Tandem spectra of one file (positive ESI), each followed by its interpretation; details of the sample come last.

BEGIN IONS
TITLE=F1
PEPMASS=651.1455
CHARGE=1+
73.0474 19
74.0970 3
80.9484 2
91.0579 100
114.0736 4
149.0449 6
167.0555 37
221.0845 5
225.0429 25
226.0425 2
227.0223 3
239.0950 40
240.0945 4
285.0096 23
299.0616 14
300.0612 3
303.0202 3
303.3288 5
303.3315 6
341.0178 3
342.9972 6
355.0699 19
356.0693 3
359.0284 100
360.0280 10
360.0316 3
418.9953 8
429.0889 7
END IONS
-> Reads as siloxane background ion. Estimated probability 0.95. Eluted at 15.2 min.

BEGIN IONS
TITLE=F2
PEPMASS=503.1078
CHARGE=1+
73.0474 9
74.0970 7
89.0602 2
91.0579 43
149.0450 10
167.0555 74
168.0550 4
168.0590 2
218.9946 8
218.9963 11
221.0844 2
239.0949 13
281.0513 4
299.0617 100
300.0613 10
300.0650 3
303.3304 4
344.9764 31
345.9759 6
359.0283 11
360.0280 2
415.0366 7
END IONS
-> Reads as siloxane background ion. Estimated probability 0.95. Eluted at 15.2 min.

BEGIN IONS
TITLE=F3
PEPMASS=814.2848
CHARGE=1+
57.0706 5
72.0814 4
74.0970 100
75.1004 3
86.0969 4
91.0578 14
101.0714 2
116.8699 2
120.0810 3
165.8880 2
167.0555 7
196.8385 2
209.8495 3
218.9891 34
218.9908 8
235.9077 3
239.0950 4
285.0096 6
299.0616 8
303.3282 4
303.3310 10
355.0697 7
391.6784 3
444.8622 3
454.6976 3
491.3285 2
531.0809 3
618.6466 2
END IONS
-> No confident match or formula. Eluted at 15.3 min.

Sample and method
Acquired on: Q Exactive HF
Study design: Top-down proteomics of venoms from twelve Turkish viper species. Each venom was analysed native and after reduction with TCEP to characterise venom proteoforms including disulfide-bonded ones.
Run type: blank
Project: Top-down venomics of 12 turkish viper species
